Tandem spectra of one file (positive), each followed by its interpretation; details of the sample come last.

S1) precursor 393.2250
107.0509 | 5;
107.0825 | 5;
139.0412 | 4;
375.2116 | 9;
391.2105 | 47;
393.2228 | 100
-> C20H34NaO6+; most likely C20H34O6 as [M+Na]+. No structure assigned. RT 5.3 min.

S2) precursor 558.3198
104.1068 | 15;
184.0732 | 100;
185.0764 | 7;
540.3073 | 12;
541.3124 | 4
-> C28H49NO8P+; most likely C28H48NO8P as [M+H]+. No structure assigned. Likely class: Glycerophospholipids. RT 5.3 min.
Annotated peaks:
- 104.1068: C5H14NO+
- 184.0732: C5H15NO4P+
- 540.3073: C28H47NO7P+ loss of H2O

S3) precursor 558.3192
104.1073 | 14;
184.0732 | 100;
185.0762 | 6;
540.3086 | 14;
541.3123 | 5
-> C28H49NO8P+; most likely C28H48NO8P as [M+H]+. No structure assigned. RT 5.4 min.
Annotated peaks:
- 104.1073: C5H14NO+
- 184.0732: C5H15NO4P+
- 540.3086: C28H47NO7P+ loss of H2O

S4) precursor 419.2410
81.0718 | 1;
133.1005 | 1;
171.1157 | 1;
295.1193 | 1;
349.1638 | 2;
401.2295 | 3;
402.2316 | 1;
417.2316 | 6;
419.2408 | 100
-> Ion formula probably C22H36NaO6+. RT 5.4 min.

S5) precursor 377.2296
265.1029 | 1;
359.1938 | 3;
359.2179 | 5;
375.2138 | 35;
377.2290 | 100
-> C20H34NaO5+; most likely C20H34O5 as [M+Na]+. No structure assigned. RT 5.5 min.

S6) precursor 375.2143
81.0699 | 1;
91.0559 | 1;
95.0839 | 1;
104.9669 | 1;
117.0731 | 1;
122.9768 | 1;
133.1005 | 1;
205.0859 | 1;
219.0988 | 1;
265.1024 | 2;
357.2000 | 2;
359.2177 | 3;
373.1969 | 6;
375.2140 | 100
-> Ion formula C20H32NaO5+; adduct and structure open. RT 5.5 min.

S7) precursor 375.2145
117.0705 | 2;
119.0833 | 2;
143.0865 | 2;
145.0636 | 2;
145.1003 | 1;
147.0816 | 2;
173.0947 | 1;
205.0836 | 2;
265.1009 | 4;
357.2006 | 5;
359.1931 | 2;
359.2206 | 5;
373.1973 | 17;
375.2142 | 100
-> C20H32NaO5+; most likely C20H32O5 as [M+Na]+. No structure assigned. RT 5.5 min.

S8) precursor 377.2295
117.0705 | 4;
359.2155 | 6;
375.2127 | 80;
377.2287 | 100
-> Ion formula C20H34NaO5+; adduct and structure open. A better scan would help confirm this. RT 5.5 min.

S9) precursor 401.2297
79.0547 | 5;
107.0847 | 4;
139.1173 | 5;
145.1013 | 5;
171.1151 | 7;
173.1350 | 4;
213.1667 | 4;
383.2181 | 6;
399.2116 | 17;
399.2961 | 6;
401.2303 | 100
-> Ion formula probably C22H34NaO5+. RT 5.5 min.

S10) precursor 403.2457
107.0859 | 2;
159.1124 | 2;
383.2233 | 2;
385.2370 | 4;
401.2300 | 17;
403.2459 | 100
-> C22H36NaO5+; most likely C22H36O5 as [M+Na]+. No structure assigned. RT 5.6 min.

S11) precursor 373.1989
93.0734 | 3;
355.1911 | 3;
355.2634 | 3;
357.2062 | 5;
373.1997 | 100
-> Ion formula probably C20H30NaO5+. RT 5.6 min.

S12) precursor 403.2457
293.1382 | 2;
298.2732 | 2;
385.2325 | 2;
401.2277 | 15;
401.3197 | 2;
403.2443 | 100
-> Ion formula probably C22H36NaO5+. A better scan would help confirm this. RT 5.6 min.

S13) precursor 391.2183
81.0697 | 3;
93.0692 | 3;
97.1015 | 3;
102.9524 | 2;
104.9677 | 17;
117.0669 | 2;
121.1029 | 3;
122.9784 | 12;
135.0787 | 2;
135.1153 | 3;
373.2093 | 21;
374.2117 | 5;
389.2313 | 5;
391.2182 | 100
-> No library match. No formula scored well. Low-mass fragments fit 97.1015 C7H13+, 81.0697 C6H9+. RT 5.7 min.

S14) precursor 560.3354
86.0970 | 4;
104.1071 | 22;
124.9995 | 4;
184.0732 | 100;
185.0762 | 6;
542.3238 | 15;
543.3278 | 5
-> C28H51NO8P+; most likely C28H50NO8P as [M+H]+. No structure assigned. Likely class: Glycerophospholipids. RT 5.7 min.
Annotated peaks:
- 86.0970: C5H12N+
- 104.1071: C5H14NO+
- 124.9995: C2H6O4P+
- 184.0732: C5H15NO4P+
- 542.3238: C28H49NO7P+ loss of H2O

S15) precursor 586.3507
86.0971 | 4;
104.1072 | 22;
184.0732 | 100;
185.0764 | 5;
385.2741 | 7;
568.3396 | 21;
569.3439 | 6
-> C30H53NO8P+; most likely C30H52NO8P as [M+H]+. No structure assigned. Likely class: Glycerophospholipids. RT 5.7 min.
Annotated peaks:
- 86.0971: C5H12N+
- 104.1072: C5H14NO+
- 184.0732: C5H15NO4P+
- 385.2741: C25H37O3+
- 568.3396: C30H51NO7P+ loss of H2O

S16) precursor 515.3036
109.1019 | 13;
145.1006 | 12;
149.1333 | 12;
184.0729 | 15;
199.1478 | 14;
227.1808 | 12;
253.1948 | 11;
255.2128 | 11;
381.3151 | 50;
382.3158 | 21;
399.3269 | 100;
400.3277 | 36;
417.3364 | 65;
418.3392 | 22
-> C27H47O7S+; most likely C27H46O7S as [M+H]+. No structure assigned. RT 5.8 min.

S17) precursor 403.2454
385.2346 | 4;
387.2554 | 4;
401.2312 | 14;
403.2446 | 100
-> C22H36NaO5+; most likely C22H36O5 as [M+Na]+. No structure assigned. RT 5.9 min.

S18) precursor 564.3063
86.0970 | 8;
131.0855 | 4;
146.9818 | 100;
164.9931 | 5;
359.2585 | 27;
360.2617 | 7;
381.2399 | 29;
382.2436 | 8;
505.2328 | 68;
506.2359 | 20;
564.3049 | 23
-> Probably LPC 20:5, C28H48NO7P, as [M+Na]+. RT 6.1 min.
Annotated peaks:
- 86.0970: C5H12N+
- 131.0855: C10H11+
- 146.9818: C2H5NaO4P+
- 164.9931: C2H7NaO5P+
- 359.2585: C23H35O3+
- 505.2328: C25H39NaO7P+ loss of C3H9N
- 564.3049: C28H48NNaO7P+ precursor

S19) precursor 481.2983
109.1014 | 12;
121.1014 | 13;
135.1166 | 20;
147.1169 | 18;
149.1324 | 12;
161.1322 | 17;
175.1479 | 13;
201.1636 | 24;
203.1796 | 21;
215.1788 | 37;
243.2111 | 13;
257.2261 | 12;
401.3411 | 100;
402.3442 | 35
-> C27H45O5S+; most likely C27H48O7S as [M+H-2H2O]+. No structure assigned. Likely class: Steroids and steroid derivatives. RT 6.1 min.
Annotated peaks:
- 109.1014: C8H13+
- 121.1014: C9H13+
- 135.1166: C10H15+
- 147.1169: C11H15+
- 149.1324: C11H17+
- 161.1322: C12H17+
- 175.1479: C13H19+
- 201.1636: C15H21+
- 203.1796: C15H23+
- 215.1788: C16H23+
- 243.2111: C18H27+
- 257.2261: C19H29+
- 401.3411: C27H45O2+ loss of SO3

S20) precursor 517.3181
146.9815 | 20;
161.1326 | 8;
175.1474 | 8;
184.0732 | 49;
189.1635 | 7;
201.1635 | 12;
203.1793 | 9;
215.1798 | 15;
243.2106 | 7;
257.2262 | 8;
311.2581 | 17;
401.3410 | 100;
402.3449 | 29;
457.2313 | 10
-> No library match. No formula scored well. Low-mass fragments fit 161.1326 C12H17+. RT 6.1 min.

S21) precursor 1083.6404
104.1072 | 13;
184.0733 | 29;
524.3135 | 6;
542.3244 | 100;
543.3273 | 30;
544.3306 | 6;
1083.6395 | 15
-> Ion formula probably C56H97N2O14P2+. Much of the strong signal is not assigned to this ion. RT 6.1 min.

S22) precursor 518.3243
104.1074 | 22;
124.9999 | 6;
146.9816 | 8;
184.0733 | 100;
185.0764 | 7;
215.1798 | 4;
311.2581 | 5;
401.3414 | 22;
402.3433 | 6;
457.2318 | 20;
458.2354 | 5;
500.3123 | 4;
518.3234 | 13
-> Probably LPC 18:3, C26H48NO7P, as [M+H]+. RT 6.1 min.
Annotated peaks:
- 104.1074: C5H14NO+
- 124.9999: C2H6O4P+
- 184.0733: C5H15NO4P+
- 215.1798: C16H23+
- 311.2581: C19H35O3+
- 500.3123: C26H47NO6P+ loss of H2O
- 518.3234: C26H49NO7P+ precursor

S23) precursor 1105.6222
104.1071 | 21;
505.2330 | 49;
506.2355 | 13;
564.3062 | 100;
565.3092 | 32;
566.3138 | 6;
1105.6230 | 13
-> Ion formula probably C56H96N2NaO14P2+. Much of the strong signal is not assigned to this ion. RT 6.2 min.

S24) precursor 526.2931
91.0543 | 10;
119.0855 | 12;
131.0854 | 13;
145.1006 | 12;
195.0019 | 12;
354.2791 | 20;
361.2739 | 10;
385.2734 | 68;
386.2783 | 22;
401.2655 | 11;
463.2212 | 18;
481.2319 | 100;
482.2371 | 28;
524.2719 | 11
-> Ion formula probably C27H45NO7P+. RT 6.4 min.

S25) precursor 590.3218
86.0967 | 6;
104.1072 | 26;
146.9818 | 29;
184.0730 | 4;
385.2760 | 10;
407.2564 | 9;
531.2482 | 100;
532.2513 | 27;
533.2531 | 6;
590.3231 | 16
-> A weak lead: LPC 22:6, C30H50NO7P, [M+Na]+. RT 6.4 min.
Annotated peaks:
- 86.0967: C5H12N+
- 104.1072: C5H14NO+
- 146.9818: C2H5NaO4P+
- 385.2760: C28H35N+•
- 531.2482: C27H41NaO7P+ loss of C3H9N
- 590.3231: C30H50NNaO7P+ precursor

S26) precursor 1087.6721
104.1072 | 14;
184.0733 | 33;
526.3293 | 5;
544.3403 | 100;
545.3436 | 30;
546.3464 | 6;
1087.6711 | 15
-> Ion formula C56H101N2O14P2+; adduct and structure open. Much of the strong signal is not assigned to this ion. RT 6.4 min.

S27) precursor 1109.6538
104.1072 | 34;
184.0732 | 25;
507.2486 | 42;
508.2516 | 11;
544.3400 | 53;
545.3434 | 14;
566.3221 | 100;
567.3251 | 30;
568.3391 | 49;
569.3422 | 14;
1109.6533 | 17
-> Ion formula probably C56H100N2NaO14P2+. Much of the strong signal is not assigned to this ion. RT 6.4 min.

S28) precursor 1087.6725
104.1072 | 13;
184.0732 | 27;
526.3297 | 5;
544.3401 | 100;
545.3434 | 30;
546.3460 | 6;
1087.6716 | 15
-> Ion formula C56H101N2O14P2+; adduct and structure open. Much of the strong signal is not assigned to this ion. RT 6.4 min.

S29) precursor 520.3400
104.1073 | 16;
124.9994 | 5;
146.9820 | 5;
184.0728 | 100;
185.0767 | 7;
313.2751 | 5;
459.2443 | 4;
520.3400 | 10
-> A weak lead: LPC 18:2, C26H50NO7P, [M+H]+. RT 6.4 min.
Annotated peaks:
- 104.1073: C5H14NO+
- 124.9994: C2H6O4P+
- 184.0728: C5H15NO4P+
- 520.3400: C26H51NO7P+ precursor

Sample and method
Species: Kyphosus vaigiensis
Acquired on: maXis
Preparation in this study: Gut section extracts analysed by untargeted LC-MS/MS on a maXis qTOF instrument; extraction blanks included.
Material: gut (foregut or midgut)
Setting: farmed
Treatment: mixed Sargassum and Gracilaria diet
Dataset: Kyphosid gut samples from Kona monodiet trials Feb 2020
